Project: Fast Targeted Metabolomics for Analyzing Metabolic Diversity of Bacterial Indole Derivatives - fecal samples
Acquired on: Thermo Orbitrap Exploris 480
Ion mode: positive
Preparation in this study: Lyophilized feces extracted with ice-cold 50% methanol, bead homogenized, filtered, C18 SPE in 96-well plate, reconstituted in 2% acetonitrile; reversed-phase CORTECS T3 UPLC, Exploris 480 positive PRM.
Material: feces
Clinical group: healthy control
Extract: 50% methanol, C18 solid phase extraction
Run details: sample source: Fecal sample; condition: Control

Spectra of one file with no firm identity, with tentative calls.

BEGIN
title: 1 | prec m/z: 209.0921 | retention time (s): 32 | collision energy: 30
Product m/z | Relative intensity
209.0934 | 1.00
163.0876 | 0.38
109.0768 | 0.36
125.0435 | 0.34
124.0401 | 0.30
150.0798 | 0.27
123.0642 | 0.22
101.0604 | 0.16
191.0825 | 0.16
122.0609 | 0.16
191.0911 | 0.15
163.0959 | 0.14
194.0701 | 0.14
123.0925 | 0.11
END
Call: C10H13N2O3+; most likely C10H12N2O3 as [M+H]+. No structure assigned.
Peak assignments: 101.0604 C5H9O2+ (loss of C5H4N2O); 109.0768 C6H9N2+ (loss of C4H4O3); 122.0609 C7H8NO+ (loss of C3H5NO2); 123.0925 C7H11N2+ (loss of C3H2O3); 124.0401 C6H6NO2+ (loss of C4H7NO); 150.0798 C8H10N2O+•; 163.0876 C9H11N2O+ (loss of CH2O2); 191.0825 C10H11N2O2+ (loss of H2O); 194.0701 C9H10N2O3+•; 209.0934 C10H13N2O3+ precursor

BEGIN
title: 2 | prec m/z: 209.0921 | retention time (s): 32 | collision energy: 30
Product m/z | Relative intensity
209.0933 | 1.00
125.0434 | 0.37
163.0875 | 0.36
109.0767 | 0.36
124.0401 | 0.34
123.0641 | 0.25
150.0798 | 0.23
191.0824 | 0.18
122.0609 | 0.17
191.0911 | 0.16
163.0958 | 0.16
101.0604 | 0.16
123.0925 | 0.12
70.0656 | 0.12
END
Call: C10H13N2O3+; most likely C10H12N2O3 as [M+H]+. No structure assigned.
Peak assignments: 70.0656 C4H8N+ (loss of C6H5NO3); 101.0604 C5H9O2+ (loss of C5H4N2O); 109.0767 C6H9N2+ (loss of C4H4O3); 122.0609 C7H8NO+ (loss of C3H5NO2); 123.0925 C7H11N2+ (loss of C3H2O3); 124.0401 C6H6NO2+ (loss of C4H7NO); 150.0798 C8H10N2O+•; 163.0875 C9H11N2O+ (loss of CH2O2); 191.0824 C10H11N2O2+ (loss of H2O); 209.0933 C10H13N2O3+ precursor

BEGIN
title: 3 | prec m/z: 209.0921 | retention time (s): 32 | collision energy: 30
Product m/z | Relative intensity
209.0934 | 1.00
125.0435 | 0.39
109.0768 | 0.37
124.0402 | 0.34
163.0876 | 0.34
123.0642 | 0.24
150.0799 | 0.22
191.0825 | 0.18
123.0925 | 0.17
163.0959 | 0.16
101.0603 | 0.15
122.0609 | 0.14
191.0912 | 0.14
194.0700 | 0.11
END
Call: C10H13N2O3+; most likely C10H12N2O3 as [M+H]+. No structure assigned.
Peak assignments: 101.0603 C5H9O2+ (loss of C5H4N2O); 109.0768 C6H9N2+ (loss of C4H4O3); 122.0609 C7H8NO+ (loss of C3H5NO2); 123.0925 C7H11N2+ (loss of C3H2O3); 124.0402 C6H6NO2+ (loss of C4H7NO); 150.0799 C8H10N2O+•; 163.0876 C9H11N2O+ (loss of CH2O2); 191.0825 C10H11N2O2+ (loss of H2O); 194.0700 C9H10N2O3+•; 209.0934 C10H13N2O3+ precursor

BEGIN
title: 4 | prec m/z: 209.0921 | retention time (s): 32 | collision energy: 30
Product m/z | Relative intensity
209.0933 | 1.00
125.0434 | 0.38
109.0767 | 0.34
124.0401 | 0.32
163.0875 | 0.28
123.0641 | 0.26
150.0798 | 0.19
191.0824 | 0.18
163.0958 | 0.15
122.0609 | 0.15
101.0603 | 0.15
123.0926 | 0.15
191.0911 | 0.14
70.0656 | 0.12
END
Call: C10H13N2O3+; most likely C10H12N2O3 as [M+H]+. No structure assigned.
Peak assignments: 70.0656 C4H8N+ (loss of C6H5NO3); 101.0603 C5H9O2+ (loss of C5H4N2O); 109.0767 C6H9N2+ (loss of C4H4O3); 122.0609 C7H8NO+ (loss of C3H5NO2); 123.0926 C7H11N2+ (loss of C3H2O3); 124.0401 C6H6NO2+ (loss of C4H7NO); 150.0798 C8H10N2O+•; 163.0875 C9H11N2O+ (loss of CH2O2); 191.0824 C10H11N2O2+ (loss of H2O); 209.0933 C10H13N2O3+ precursor

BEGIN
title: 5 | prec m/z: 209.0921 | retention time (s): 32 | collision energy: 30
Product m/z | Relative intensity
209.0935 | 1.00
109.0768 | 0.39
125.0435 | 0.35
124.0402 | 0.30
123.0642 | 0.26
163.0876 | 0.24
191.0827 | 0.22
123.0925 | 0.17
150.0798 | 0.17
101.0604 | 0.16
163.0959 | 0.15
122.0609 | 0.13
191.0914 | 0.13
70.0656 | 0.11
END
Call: C10H13N2O3+; most likely C10H12N2O3 as [M+H]+. No structure assigned.
Peak assignments: 70.0656 C4H8N+ (loss of C6H5NO3); 101.0604 C5H9O2+ (loss of C5H4N2O); 109.0768 C6H9N2+ (loss of C4H4O3); 122.0609 C7H8NO+ (loss of C3H5NO2); 123.0925 C7H11N2+ (loss of C3H2O3); 124.0402 C6H6NO2+ (loss of C4H7NO); 150.0798 C8H10N2O+•; 163.0876 C9H11N2O+ (loss of CH2O2); 191.0827 C10H11N2O2+ (loss of H2O); 209.0935 C10H13N2O3+ precursor

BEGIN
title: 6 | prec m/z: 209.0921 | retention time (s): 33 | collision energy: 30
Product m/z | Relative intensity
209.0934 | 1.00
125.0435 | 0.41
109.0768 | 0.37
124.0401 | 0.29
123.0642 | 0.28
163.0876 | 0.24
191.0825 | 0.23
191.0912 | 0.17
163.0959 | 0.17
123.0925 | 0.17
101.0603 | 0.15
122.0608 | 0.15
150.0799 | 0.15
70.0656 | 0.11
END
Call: C10H13N2O3+; most likely C10H12N2O3 as [M+H]+. No structure assigned.
Peak assignments: 70.0656 C4H8N+ (loss of C6H5NO3); 101.0603 C5H9O2+ (loss of C5H4N2O); 109.0768 C6H9N2+ (loss of C4H4O3); 122.0608 C7H8NO+ (loss of C3H5NO2); 123.0925 C7H11N2+ (loss of C3H2O3); 124.0401 C6H6NO2+ (loss of C4H7NO); 150.0799 C8H10N2O+•; 163.0876 C9H11N2O+ (loss of CH2O2); 191.0825 C10H11N2O2+ (loss of H2O); 209.0934 C10H13N2O3+ precursor

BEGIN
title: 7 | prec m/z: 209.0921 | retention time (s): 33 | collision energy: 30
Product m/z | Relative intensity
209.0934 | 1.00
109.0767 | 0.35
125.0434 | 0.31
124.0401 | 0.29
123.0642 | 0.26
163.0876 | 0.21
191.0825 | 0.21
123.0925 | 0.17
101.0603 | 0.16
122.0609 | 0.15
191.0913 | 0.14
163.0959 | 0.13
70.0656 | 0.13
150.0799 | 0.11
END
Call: C10H13N2O3+; most likely C10H12N2O3 as [M+H]+. No structure assigned.
Peak assignments: 70.0656 C4H8N+ (loss of C6H5NO3); 101.0603 C5H9O2+ (loss of C5H4N2O); 109.0767 C6H9N2+ (loss of C4H4O3); 122.0609 C7H8NO+ (loss of C3H5NO2); 123.0925 C7H11N2+ (loss of C3H2O3); 124.0401 C6H6NO2+ (loss of C4H7NO); 150.0799 C8H10N2O+•; 163.0876 C9H11N2O+ (loss of CH2O2); 191.0825 C10H11N2O2+ (loss of H2O); 209.0934 C10H13N2O3+ precursor

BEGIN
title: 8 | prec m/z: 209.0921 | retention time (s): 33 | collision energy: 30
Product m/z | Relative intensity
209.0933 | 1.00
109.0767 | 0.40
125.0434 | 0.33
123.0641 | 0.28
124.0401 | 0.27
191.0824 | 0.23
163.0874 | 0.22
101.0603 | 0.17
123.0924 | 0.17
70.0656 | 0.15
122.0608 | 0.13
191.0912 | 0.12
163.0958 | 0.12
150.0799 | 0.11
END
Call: C10H13N2O3+; most likely C10H12N2O3 as [M+H]+. No structure assigned.
Peak assignments: 70.0656 C4H8N+ (loss of C6H5NO3); 101.0603 C5H9O2+ (loss of C5H4N2O); 109.0767 C6H9N2+ (loss of C4H4O3); 122.0608 C7H8NO+ (loss of C3H5NO2); 123.0924 C7H11N2+ (loss of C3H2O3); 124.0401 C6H6NO2+ (loss of C4H7NO); 150.0799 C8H10N2O+•; 163.0874 C9H11N2O+ (loss of CH2O2); 191.0824 C10H11N2O2+ (loss of H2O); 209.0933 C10H13N2O3+ precursor

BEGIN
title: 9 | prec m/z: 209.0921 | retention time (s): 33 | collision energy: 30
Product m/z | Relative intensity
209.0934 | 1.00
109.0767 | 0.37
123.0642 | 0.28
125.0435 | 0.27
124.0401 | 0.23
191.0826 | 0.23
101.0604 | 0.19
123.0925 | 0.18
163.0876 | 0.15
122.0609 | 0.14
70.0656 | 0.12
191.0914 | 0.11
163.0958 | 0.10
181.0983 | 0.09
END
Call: C10H13N2O3+; most likely C10H12N2O3 as [M+H]+. No structure assigned.
Peak assignments: 70.0656 C4H8N+ (loss of C6H5NO3); 101.0604 C5H9O2+ (loss of C5H4N2O); 109.0767 C6H9N2+ (loss of C4H4O3); 122.0609 C7H8NO+ (loss of C3H5NO2); 123.0925 C7H11N2+ (loss of C3H2O3); 124.0401 C6H6NO2+ (loss of C4H7NO); 163.0876 C9H11N2O+ (loss of CH2O2); 181.0983 C9H13N2O2+ (loss of CO); 191.0826 C10H11N2O2+ (loss of H2O); 209.0934 C10H13N2O3+ precursor

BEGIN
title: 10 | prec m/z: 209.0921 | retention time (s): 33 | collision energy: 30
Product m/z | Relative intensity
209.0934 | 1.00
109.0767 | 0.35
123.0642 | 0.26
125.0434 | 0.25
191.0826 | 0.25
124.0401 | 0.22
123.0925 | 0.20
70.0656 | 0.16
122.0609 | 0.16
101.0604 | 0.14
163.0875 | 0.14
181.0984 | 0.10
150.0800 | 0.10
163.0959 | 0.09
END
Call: C10H13N2O3+; most likely C10H12N2O3 as [M+H]+. No structure assigned.
Peak assignments: 70.0656 C4H8N+ (loss of C6H5NO3); 101.0604 C5H9O2+ (loss of C5H4N2O); 109.0767 C6H9N2+ (loss of C4H4O3); 122.0609 C7H8NO+ (loss of C3H5NO2); 123.0925 C7H11N2+ (loss of C3H2O3); 124.0401 C6H6NO2+ (loss of C4H7NO); 150.0800 C8H10N2O+•; 163.0875 C9H11N2O+ (loss of CH2O2); 181.0984 C9H13N2O2+ (loss of CO); 191.0826 C10H11N2O2+ (loss of H2O); 209.0934 C10H13N2O3+ precursor

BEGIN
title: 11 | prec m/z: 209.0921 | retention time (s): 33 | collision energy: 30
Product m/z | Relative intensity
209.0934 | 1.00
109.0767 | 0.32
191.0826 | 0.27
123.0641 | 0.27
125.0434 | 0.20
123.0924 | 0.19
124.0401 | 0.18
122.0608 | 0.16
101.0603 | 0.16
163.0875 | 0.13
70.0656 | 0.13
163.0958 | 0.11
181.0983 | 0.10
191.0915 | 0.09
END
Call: C10H13N2O3+; most likely C10H12N2O3 as [M+H]+. No structure assigned.
Peak assignments: 70.0656 C4H8N+ (loss of C6H5NO3); 101.0603 C5H9O2+ (loss of C5H4N2O); 109.0767 C6H9N2+ (loss of C4H4O3); 122.0608 C7H8NO+ (loss of C3H5NO2); 123.0924 C7H11N2+ (loss of C3H2O3); 124.0401 C6H6NO2+ (loss of C4H7NO); 163.0875 C9H11N2O+ (loss of CH2O2); 181.0983 C9H13N2O2+ (loss of CO); 191.0826 C10H11N2O2+ (loss of H2O); 209.0934 C10H13N2O3+ precursor

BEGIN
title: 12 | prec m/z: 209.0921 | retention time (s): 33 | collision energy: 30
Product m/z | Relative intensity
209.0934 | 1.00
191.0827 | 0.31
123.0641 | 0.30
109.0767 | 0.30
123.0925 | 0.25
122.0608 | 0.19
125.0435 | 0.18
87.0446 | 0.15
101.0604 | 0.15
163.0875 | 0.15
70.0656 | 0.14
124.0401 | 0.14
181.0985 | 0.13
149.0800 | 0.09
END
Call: C10H13N2O3+; most likely C10H12N2O3 as [M+H]+. No structure assigned.
Peak assignments: 70.0656 C4H8N+ (loss of C6H5NO3); 87.0446 C4H7O2+ (loss of C6H6N2O); 101.0604 C5H9O2+ (loss of C5H4N2O); 109.0767 C6H9N2+ (loss of C4H4O3); 122.0608 C7H8NO+ (loss of C3H5NO2); 123.0925 C7H11N2+ (loss of C3H2O3); 124.0401 C6H6NO2+ (loss of C4H7NO); 163.0875 C9H11N2O+ (loss of CH2O2); 181.0985 C9H13N2O2+ (loss of CO); 191.0827 C10H11N2O2+ (loss of H2O); 209.0934 C10H13N2O3+ precursor

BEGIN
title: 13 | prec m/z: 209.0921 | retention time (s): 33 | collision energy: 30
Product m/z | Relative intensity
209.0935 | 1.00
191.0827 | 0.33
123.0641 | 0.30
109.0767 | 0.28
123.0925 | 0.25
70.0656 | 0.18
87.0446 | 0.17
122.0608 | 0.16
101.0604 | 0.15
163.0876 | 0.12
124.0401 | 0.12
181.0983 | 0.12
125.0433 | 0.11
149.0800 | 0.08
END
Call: C10H13N2O3+; most likely C10H12N2O3 as [M+H]+. No structure assigned.
Peak assignments: 70.0656 C4H8N+ (loss of C6H5NO3); 87.0446 C4H7O2+ (loss of C6H6N2O); 101.0604 C5H9O2+ (loss of C5H4N2O); 109.0767 C6H9N2+ (loss of C4H4O3); 122.0608 C7H8NO+ (loss of C3H5NO2); 123.0925 C7H11N2+ (loss of C3H2O3); 124.0401 C6H6NO2+ (loss of C4H7NO); 163.0876 C9H11N2O+ (loss of CH2O2); 181.0983 C9H13N2O2+ (loss of CO); 191.0827 C10H11N2O2+ (loss of H2O); 209.0935 C10H13N2O3+ precursor

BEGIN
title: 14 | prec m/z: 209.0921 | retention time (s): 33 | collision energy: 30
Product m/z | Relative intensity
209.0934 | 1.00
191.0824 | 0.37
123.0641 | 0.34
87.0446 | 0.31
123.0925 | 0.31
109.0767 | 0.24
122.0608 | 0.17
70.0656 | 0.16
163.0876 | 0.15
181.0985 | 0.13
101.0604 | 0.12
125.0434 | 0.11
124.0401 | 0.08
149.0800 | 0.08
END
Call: C10H13N2O3+; most likely C10H12N2O3 as [M+H]+. No structure assigned.
Peak assignments: 70.0656 C4H8N+ (loss of C6H5NO3); 87.0446 C4H7O2+ (loss of C6H6N2O); 101.0604 C5H9O2+ (loss of C5H4N2O); 109.0767 C6H9N2+ (loss of C4H4O3); 122.0608 C7H8NO+ (loss of C3H5NO2); 123.0925 C7H11N2+ (loss of C3H2O3); 124.0401 C6H6NO2+ (loss of C4H7NO); 163.0876 C9H11N2O+ (loss of CH2O2); 181.0985 C9H13N2O2+ (loss of CO); 191.0824 C10H11N2O2+ (loss of H2O); 209.0934 C10H13N2O3+ precursor

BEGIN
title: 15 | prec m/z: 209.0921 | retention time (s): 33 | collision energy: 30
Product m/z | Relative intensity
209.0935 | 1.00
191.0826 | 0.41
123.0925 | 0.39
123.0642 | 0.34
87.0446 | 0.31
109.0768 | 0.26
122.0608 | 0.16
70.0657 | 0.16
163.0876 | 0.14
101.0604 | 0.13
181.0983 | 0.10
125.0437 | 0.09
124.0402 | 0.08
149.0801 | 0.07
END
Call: C10H13N2O3+; most likely C10H12N2O3 as [M+H]+. No structure assigned.
Peak assignments: 70.0657 C4H8N+ (loss of C6H5NO3); 87.0446 C4H7O2+ (loss of C6H6N2O); 101.0604 C5H9O2+ (loss of C5H4N2O); 109.0768 C6H9N2+ (loss of C4H4O3); 122.0608 C7H8NO+ (loss of C3H5NO2); 123.0925 C7H11N2+ (loss of C3H2O3); 124.0402 C6H6NO2+ (loss of C4H7NO); 163.0876 C9H11N2O+ (loss of CH2O2); 181.0983 C9H13N2O2+ (loss of CO); 191.0826 C10H11N2O2+ (loss of H2O); 209.0935 C10H13N2O3+ precursor

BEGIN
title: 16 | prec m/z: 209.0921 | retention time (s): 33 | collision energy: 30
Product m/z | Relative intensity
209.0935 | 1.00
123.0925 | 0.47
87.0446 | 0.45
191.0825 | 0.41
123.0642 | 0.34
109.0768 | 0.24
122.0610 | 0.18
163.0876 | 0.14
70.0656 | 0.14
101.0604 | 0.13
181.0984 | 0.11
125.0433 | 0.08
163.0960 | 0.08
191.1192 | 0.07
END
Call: C10H13N2O3+; most likely C10H12N2O3 as [M+H]+. No structure assigned.
Peak assignments: 70.0656 C4H8N+ (loss of C6H5NO3); 87.0446 C4H7O2+ (loss of C6H6N2O); 101.0604 C5H9O2+ (loss of C5H4N2O); 109.0768 C6H9N2+ (loss of C4H4O3); 122.0610 C7H8NO+ (loss of C3H5NO2); 123.0925 C7H11N2+ (loss of C3H2O3); 163.0876 C9H11N2O+ (loss of CH2O2); 181.0984 C9H13N2O2+ (loss of CO); 191.0825 C10H11N2O2+ (loss of H2O); 209.0935 C10H13N2O3+ precursor

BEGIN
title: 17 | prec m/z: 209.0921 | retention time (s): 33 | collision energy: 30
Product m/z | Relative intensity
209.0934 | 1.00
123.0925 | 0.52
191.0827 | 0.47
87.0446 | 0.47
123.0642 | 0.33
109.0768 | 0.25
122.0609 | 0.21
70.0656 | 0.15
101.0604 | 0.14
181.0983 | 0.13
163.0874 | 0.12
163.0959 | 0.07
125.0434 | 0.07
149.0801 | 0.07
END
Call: C10H13N2O3+; most likely C10H12N2O3 as [M+H]+. No structure assigned.
Peak assignments: 70.0656 C4H8N+ (loss of C6H5NO3); 87.0446 C4H7O2+ (loss of C6H6N2O); 101.0604 C5H9O2+ (loss of C5H4N2O); 109.0768 C6H9N2+ (loss of C4H4O3); 122.0609 C7H8NO+ (loss of C3H5NO2); 123.0925 C7H11N2+ (loss of C3H2O3); 163.0874 C9H11N2O+ (loss of CH2O2); 181.0983 C9H13N2O2+ (loss of CO); 191.0827 C10H11N2O2+ (loss of H2O); 209.0934 C10H13N2O3+ precursor

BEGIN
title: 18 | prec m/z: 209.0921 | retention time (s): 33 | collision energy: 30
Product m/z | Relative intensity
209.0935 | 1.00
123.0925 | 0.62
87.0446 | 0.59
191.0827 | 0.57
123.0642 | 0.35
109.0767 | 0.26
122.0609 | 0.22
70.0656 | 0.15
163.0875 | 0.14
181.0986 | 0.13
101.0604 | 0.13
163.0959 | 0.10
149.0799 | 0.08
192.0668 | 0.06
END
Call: C10H13N2O3+; most likely C10H12N2O3 as [M+H]+. No structure assigned.
Peak assignments: 70.0656 C4H8N+ (loss of C6H5NO3); 87.0446 C4H7O2+ (loss of C6H6N2O); 101.0604 C5H9O2+ (loss of C5H4N2O); 109.0767 C6H9N2+ (loss of C4H4O3); 122.0609 C7H8NO+ (loss of C3H5NO2); 123.0925 C7H11N2+ (loss of C3H2O3); 163.0875 C9H11N2O+ (loss of CH2O2); 181.0986 C9H13N2O2+ (loss of CO); 191.0827 C10H11N2O2+ (loss of H2O); 192.0668 C10H10NO3+ (loss of NH3); 209.0935 C10H13N2O3+ precursor

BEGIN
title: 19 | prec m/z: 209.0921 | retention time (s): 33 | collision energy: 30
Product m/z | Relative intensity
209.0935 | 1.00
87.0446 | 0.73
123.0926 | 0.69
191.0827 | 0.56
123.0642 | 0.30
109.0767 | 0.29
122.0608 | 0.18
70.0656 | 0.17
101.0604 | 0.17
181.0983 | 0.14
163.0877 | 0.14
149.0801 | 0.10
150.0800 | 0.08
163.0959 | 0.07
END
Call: C10H13N2O3+; most likely C10H12N2O3 as [M+H]+. No structure assigned.
Peak assignments: 70.0656 C4H8N+ (loss of C6H5NO3); 87.0446 C4H7O2+ (loss of C6H6N2O); 101.0604 C5H9O2+ (loss of C5H4N2O); 109.0767 C6H9N2+ (loss of C4H4O3); 122.0608 C7H8NO+ (loss of C3H5NO2); 123.0926 C7H11N2+ (loss of C3H2O3); 150.0800 C8H10N2O+•; 163.0877 C9H11N2O+ (loss of CH2O2); 181.0983 C9H13N2O2+ (loss of CO); 191.0827 C10H11N2O2+ (loss of H2O); 209.0935 C10H13N2O3+ precursor

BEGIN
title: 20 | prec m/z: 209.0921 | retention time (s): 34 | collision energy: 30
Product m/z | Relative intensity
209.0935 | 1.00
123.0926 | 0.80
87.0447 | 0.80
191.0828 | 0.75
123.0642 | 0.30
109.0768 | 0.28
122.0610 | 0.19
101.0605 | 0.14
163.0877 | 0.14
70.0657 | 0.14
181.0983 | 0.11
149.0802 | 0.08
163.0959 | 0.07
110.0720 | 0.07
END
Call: C10H13N2O3+; most likely C10H12N2O3 as [M+H]+. No structure assigned.
Peak assignments: 70.0657 C4H8N+ (loss of C6H5NO3); 87.0447 C4H7O2+ (loss of C6H6N2O); 101.0605 C5H9O2+ (loss of C5H4N2O); 109.0768 C6H9N2+ (loss of C4H4O3); 122.0610 C7H8NO+ (loss of C3H5NO2); 123.0926 C7H11N2+ (loss of C3H2O3); 163.0877 C9H11N2O+ (loss of CH2O2); 181.0983 C9H13N2O2+ (loss of CO); 191.0828 C10H11N2O2+ (loss of H2O); 209.0935 C10H13N2O3+ precursor

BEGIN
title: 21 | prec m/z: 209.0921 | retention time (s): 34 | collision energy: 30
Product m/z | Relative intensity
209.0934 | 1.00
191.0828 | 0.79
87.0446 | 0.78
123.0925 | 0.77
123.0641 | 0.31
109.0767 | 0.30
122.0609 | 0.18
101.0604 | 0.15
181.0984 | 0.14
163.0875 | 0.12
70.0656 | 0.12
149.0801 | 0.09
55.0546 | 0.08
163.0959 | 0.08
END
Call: C10H13N2O3+; most likely C10H12N2O3 as [M+H]+. No structure assigned.
Peak assignments: 55.0546 C4H7+ (loss of C6H6N2O3); 70.0656 C4H8N+ (loss of C6H5NO3); 87.0446 C4H7O2+ (loss of C6H6N2O); 101.0604 C5H9O2+ (loss of C5H4N2O); 109.0767 C6H9N2+ (loss of C4H4O3); 122.0609 C7H8NO+ (loss of C3H5NO2); 123.0925 C7H11N2+ (loss of C3H2O3); 163.0875 C9H11N2O+ (loss of CH2O2); 181.0984 C9H13N2O2+ (loss of CO); 191.0828 C10H11N2O2+ (loss of H2O); 209.0934 C10H13N2O3+ precursor

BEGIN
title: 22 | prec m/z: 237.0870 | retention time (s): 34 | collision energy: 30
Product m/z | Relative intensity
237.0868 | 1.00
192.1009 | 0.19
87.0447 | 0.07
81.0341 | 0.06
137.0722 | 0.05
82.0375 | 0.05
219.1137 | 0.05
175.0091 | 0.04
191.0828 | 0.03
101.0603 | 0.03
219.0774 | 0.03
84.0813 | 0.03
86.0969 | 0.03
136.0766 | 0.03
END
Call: Precursor loses H2O to 219.0774, CH2O2 to 191.0828. By mass alone: 136.0766 C8H10NO+, 101.0603 C5H9O2+, 87.0447 C4H7O2+, 86.0969 C5H12N+, 84.0813 C5H10N+, 81.0341 C5H5O+. Often a marker: 84.0813 (lysine or pipecolate immonium); isomers are possible. No confident formula. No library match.

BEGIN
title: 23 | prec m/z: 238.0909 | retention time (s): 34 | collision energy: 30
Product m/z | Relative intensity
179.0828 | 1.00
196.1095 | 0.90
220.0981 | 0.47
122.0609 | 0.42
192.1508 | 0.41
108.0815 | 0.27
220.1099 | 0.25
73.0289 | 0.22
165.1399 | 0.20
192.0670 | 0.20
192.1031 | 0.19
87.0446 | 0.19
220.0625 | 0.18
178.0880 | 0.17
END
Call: By mass alone: 122.0609 C7H8NO+, 108.0815 C7H10N+, 87.0446 C4H7O2+, 73.0289 C3H5O2+. No confident formula. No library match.

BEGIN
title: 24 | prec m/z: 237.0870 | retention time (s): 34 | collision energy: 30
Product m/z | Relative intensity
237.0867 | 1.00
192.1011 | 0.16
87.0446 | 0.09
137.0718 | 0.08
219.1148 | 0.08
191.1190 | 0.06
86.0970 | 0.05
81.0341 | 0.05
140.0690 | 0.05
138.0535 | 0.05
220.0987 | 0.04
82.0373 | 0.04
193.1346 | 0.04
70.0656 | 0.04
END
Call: Tentative composition C11H13N2O4+. The call may need more than this one scan.
Peak assignments: 70.0656 C4H8N+ (loss of C7H5NO4); 81.0341 C5H5O+ (loss of C6H8N2O3); 87.0446 C4H7O2+ (loss of C7H6N2O2); 137.0718 C7H9N2O+ (loss of C4H4O3); 237.0867 C11H13N2O4+ precursor

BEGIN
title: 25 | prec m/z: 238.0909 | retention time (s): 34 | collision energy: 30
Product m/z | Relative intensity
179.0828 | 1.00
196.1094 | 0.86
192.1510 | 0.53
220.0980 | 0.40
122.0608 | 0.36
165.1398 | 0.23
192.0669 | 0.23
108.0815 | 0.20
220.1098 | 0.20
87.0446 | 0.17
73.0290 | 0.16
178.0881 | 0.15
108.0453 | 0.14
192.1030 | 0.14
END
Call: By mass alone: 122.0608 C7H8NO+, 108.0815 C7H10N+, 108.0453 C6H6NO+, 87.0446 C4H7O2+, 73.0290 C3H5O2+. No confident formula. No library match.

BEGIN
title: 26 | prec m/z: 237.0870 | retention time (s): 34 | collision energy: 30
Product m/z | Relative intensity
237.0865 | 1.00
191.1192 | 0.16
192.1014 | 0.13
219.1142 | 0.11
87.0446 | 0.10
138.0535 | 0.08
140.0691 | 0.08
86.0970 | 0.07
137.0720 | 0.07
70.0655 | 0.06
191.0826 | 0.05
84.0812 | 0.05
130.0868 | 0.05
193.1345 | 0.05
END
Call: Precursor loses CH2O2 to 191.0826. By mass alone: 137.0720 C7H9N2O+, 130.0868 C6H12NO2+, 87.0446 C4H7O2+, 86.0970 C5H12N+, 84.0812 C5H10N+, 70.0655 C4H8N+. Often a marker: 86.0970 (leucine or isoleucine immonium), 84.0812 (lysine or pipecolate immonium), 70.0655 (proline immonium); isomers are possible. No confident formula. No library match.

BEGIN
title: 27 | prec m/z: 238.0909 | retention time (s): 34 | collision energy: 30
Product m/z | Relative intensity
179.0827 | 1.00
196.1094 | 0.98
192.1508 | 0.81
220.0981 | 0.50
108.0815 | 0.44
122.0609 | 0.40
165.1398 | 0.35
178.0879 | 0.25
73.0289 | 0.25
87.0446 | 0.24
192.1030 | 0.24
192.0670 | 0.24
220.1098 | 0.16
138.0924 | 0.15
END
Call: By mass alone: 138.0924 C8H12NO+, 122.0609 C7H8NO+, 108.0815 C7H10N+, 87.0446 C4H7O2+, 73.0289 C3H5O2+. No confident formula. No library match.

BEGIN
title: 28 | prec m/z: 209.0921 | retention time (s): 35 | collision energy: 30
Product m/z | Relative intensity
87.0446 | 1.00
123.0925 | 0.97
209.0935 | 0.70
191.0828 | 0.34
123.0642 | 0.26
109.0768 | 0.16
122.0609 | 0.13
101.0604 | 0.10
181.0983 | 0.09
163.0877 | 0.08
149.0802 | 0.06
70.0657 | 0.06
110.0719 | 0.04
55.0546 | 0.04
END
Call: C10H13N2O3+; most likely C10H12N2O3 as [M+H]+. No structure assigned.
Peak assignments: 55.0546 C4H7+ (loss of C6H6N2O3); 70.0657 C4H8N+ (loss of C6H5NO3); 87.0446 C4H7O2+ (loss of C6H6N2O); 101.0604 C5H9O2+ (loss of C5H4N2O); 109.0768 C6H9N2+ (loss of C4H4O3); 122.0609 C7H8NO+ (loss of C3H5NO2); 123.0925 C7H11N2+ (loss of C3H2O3); 163.0877 C9H11N2O+ (loss of CH2O2); 181.0983 C9H13N2O2+ (loss of CO); 191.0828 C10H11N2O2+ (loss of H2O); 209.0935 C10H13N2O3+ precursor

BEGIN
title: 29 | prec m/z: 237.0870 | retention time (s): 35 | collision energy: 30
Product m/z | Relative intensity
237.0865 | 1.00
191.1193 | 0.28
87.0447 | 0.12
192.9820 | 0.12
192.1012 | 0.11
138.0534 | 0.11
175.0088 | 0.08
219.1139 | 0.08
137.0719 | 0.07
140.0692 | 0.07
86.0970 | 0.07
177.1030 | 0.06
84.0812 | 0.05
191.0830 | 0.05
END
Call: Precursor loses CH2O2 to 191.0830. By mass alone: 137.0719 C7H9N2O+, 87.0447 C4H7O2+, 86.0970 C5H12N+, 84.0812 C5H10N+. Often a marker: 86.0970 (leucine or isoleucine immonium), 84.0812 (lysine or pipecolate immonium); isomers are possible. No confident formula. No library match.
